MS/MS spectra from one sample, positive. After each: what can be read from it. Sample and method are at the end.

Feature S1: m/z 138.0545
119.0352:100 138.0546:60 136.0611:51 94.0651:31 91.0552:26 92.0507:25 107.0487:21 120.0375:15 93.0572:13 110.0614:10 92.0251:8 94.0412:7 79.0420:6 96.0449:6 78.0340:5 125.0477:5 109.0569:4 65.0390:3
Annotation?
Composition C7H8NO2+; not identified further. tR 0.3 min.

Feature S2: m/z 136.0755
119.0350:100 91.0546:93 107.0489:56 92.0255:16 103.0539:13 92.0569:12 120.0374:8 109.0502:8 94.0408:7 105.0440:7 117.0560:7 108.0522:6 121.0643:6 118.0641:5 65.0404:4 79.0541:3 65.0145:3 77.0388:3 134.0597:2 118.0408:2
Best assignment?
Composition C8H10NO+; not identified further. Possibly formed in the source. Confidence 0.91. tR 0.3 min.
Peak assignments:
m/z 91.0546 C7H7+ (CH3NO lost)
m/z 92.0255 C6H4O+•
m/z 107.0489 C7H7O+ (CH3N lost)
m/z 118.0641 C8H8N+ (H2O lost)

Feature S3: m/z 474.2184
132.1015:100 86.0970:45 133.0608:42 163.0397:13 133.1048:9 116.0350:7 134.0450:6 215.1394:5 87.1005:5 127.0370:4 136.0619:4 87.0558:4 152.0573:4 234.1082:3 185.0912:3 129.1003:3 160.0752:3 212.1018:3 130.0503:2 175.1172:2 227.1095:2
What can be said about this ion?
Low-mass fragments fit 116.0350 C4H6NO3+, 86.0970 C5H12N+. Formula: undetermined. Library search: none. tR 0.4 min.

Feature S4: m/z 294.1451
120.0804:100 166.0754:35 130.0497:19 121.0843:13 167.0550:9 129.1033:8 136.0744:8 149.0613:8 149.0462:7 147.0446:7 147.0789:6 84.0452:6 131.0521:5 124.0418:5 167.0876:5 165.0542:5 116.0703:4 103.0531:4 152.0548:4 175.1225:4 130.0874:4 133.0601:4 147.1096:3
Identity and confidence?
[M+H]+ of C14H19N3O4; probably Phe-Gln, NC(=O)CCC(NC(=O)C(N)Cc1ccccc1)C(=O)O or a near isomer. Class: Carboxylic acids and derivatives. A better scan would help confirm this. Confidence 0.85. tR 0.5 min.
Possible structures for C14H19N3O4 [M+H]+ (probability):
Phe-Gln, NC(=O)CCC(NC(=O)C(N)Cc1ccccc1)C(=O)O (0.85)
something else (0.15)
Peak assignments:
m/z 84.0452 C4H6NO+
m/z 103.0531 C8H7+
m/z 116.0703 C5H10NO2+
m/z 130.0497 C5H8NO3+
m/z 136.0744 C8H10NO+
m/z 147.0446 C9H7O2+
m/z 165.0542 C9H9O3+
m/z 175.1225 C11H15N2+

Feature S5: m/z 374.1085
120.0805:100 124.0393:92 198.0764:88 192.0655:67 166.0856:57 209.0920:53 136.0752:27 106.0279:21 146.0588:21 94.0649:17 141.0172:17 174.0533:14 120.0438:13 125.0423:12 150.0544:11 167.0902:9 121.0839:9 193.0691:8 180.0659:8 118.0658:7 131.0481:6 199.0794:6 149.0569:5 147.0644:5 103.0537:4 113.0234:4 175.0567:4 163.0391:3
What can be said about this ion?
Tentative composition C15H20NO10+. Confidence 0.56. tR 0.5 min.
Peak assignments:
m/z 94.0649 C6H8N+
m/z 103.0537 C8H7+
m/z 106.0279 C6H4NO+
m/z 113.0234 C5H5O3+
m/z 118.0658 C8H8N+
m/z 120.0438 C7H6NO+
m/z 124.0393 C6H6NO2+
m/z 131.0481 C9H7O+
m/z 136.0752 C8H10NO+
m/z 141.0172 C6H5O4+
m/z 146.0588 C9H8NO+
m/z 150.0544 C8H8NO2+
m/z 166.0856 C9H12NO2+
m/z 180.0659 C9H10NO3+
m/z 192.0655 C10H10NO3+
m/z 198.0764 C9H12NO4+

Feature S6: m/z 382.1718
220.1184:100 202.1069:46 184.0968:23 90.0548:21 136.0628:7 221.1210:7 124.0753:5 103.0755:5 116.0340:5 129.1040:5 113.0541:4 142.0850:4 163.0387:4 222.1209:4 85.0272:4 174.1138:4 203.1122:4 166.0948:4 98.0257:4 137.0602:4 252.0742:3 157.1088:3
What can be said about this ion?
[M+H]+ of C15H27NO10; a weak lead is CC(C)(COC1OC(CO)C(O)C(O)C1O)C(O)C(=O)NCCC(=O)O or something close to it. Class: Fatty Acyls. Confidence 0.55. tR 0.7 min.
Possible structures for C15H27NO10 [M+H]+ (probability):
CC(C)(COC1OC(CO)C(O)C(O)C1O)C(O)C(=O)NCCC(=O)O (0.24)
something else (0.76)
Peak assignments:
m/z 90.0548 C3H8NO2+
m/z 103.0755 C5H11O2+
m/z 116.0340 C4H6NO3+
m/z 124.0753 C7H10NO+
m/z 142.0850 C7H12NO2+
m/z 163.0387 C9H7O3+
m/z 184.0968 C9H14NO3+
m/z 202.1069 C9H16NO4+
m/z 220.1184 C9H18NO5+

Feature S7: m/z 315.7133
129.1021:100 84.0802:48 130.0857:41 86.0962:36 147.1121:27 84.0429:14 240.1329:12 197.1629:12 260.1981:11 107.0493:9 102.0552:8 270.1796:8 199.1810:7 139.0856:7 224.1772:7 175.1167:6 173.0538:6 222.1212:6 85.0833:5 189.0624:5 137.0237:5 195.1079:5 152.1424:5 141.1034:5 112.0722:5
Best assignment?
Low-mass fragments fit 107.0493 C7H7O+, 102.0552 C4H8NO2+, 86.0962 C5H12N+, 84.0802 C5H10N+. Formula: undetermined. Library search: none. tR 0.8 min.

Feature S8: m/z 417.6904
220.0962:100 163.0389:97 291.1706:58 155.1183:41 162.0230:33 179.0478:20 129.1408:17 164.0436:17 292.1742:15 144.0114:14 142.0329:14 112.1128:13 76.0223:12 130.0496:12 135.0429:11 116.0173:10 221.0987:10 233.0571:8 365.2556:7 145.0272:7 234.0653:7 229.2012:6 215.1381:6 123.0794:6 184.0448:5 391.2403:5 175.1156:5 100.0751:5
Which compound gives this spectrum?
Low-mass fragments fit 155.1183 C8H15N2O+, 130.0496 C5H8NO3+, 112.1128 C7H14N+. Formula: undetermined. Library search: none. tR 0.8 min.

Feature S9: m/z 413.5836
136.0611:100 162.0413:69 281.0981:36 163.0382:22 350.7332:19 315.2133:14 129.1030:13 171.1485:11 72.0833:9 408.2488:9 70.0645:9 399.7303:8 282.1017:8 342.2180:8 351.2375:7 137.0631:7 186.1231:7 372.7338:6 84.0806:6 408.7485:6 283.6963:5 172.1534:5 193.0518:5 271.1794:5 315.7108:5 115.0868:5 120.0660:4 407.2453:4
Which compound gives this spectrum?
Low-mass fragments fit 84.0806 C5H10N+, 70.0645 C4H8N+. Formula: undetermined. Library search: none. tR 2.2 min.

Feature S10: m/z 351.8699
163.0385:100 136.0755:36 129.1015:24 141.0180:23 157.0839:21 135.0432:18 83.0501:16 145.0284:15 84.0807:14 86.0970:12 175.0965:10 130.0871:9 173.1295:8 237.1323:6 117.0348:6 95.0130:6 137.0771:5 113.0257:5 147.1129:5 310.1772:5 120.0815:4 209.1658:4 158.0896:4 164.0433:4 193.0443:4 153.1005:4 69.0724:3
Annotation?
Low-mass fragments fit 130.0871 C6H12NO2+, 95.0130 C5H3O2+, 86.0970 C5H12N+, 84.0807 C5H10N+. Formula: undetermined. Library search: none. tR 2.3 min.

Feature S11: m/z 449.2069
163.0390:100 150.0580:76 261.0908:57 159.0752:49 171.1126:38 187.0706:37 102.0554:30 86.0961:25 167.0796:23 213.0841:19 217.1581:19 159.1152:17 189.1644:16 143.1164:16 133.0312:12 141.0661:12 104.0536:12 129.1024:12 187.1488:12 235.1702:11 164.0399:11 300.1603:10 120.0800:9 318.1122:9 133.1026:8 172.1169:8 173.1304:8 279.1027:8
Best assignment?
Low-mass fragments fit 102.0554 C4H8NO2+, 86.0961 C5H12N+. Formula: undetermined. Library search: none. tR 2.4 min.

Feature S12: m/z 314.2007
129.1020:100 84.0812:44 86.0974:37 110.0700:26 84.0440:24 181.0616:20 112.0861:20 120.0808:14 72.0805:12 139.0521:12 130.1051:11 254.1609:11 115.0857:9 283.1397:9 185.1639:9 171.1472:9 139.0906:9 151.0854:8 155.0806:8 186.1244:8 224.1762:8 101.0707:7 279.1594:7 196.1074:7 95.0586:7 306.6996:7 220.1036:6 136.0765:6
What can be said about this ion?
Low-mass fragments fit 136.0765 C8H10NO+, 115.0857 C5H11N2O+, 112.0861 C5H10N3+, 101.0707 C4H9N2O+, 84.0812 C5H10N+, 84.0440 C4H6NO+, 72.0805 C4H10N+. Formula: undetermined. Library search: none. tR 2.5 min.

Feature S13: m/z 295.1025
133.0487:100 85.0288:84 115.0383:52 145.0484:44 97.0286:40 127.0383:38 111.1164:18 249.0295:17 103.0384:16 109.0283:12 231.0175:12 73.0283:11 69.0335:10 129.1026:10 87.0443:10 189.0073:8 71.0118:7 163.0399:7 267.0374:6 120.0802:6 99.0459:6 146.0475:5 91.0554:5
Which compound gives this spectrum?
Neutral losses: C6H10O5 to 133.0487, C6H12O6 to 115.0383. Low-mass fragments fit 115.0383 C5H7O3+, 103.0384 C4H7O3+, 97.0286 C5H5O2+, 87.0443 C4H7O2+, 85.0288 C4H5O2+, 73.0283 C3H5O2+, 71.0118 C3H3O2+. Formula: undetermined. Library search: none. tR 2.6 min.

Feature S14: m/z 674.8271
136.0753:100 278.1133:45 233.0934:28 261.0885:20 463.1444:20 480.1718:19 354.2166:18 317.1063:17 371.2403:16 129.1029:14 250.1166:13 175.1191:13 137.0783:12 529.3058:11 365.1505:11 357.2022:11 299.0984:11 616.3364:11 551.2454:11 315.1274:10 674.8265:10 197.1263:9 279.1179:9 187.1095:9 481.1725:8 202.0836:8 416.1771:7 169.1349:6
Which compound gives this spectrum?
Formula: undetermined. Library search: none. tR 2.7 min.

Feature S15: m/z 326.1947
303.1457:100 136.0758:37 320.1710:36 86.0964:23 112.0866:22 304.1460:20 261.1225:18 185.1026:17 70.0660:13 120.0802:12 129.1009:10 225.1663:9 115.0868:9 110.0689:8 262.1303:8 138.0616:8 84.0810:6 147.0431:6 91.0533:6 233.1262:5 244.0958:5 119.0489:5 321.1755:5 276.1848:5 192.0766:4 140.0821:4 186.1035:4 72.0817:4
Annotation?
Low-mass fragments fit 136.0758 C8H10NO+, 115.0868 C5H11N2O+, 86.0964 C5H12N+, 84.0810 C5H10N+, 70.0660 C4H8N+. Formula: undetermined. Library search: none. tR 2.8 min.

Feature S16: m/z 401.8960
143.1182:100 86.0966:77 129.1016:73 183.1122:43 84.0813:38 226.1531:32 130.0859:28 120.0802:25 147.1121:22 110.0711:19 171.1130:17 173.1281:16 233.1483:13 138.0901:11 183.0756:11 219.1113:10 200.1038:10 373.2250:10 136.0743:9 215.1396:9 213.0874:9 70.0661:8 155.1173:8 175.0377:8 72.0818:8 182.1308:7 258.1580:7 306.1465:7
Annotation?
Low-mass fragments fit 147.1121 C6H15N2O2+, 143.1182 C7H15N2O+, 86.0966 C5H12N+, 84.0813 C5H10N+. Formula: undetermined. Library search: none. tR 2.9 min.

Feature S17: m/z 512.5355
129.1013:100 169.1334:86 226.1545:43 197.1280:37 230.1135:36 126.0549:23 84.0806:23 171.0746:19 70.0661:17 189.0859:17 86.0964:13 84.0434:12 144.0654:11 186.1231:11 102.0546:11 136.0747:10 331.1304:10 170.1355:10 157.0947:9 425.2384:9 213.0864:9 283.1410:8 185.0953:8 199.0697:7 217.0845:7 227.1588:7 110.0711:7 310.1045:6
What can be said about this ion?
Low-mass fragments fit 144.0654 C6H10NO3+, 102.0546 C4H8NO2+, 86.0964 C5H12N+, 84.0806 C5H10N+, 70.0661 C4H8N+. Formula: undetermined. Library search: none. tR 2.9 min.

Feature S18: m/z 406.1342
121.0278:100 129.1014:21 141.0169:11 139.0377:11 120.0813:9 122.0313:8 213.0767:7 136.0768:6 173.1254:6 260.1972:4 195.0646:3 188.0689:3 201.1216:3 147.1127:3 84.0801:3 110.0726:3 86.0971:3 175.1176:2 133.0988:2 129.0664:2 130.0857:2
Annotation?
Likely formula C16H20O11 ([M+NH4]+, ion C16H24NO11+). Class: Organooxygen compounds. Confidence 0.89. tR 3.0 min.
Peak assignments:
m/z 121.0278 C7H5O2+
m/z 139.0377 C7H7O3+
m/z 141.0169 C6H5O4+
m/z 213.0767 C10H13O5+

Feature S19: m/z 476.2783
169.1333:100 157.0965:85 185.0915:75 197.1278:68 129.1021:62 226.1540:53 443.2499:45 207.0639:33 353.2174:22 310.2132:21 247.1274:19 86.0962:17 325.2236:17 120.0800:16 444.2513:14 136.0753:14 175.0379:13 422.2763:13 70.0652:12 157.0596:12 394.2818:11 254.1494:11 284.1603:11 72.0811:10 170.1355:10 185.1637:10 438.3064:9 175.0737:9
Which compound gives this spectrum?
Low-mass fragments fit 86.0962 C5H12N+, 72.0811 C4H10N+, 70.0652 C4H8N+. Formula: undetermined. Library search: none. tR 3.0 min.

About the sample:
Source: Solanum tuberosum
Mass spectrometer: maXis
Preparation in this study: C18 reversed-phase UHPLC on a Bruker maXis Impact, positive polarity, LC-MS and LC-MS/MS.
Study design: Metabolite profiling of potato samples, probably covering several varieties or preparations with three replicates each. The runs include blanks and standard mixes.
Method: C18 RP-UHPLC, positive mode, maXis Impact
Project: Food potato 2018
Tags: Food, potato
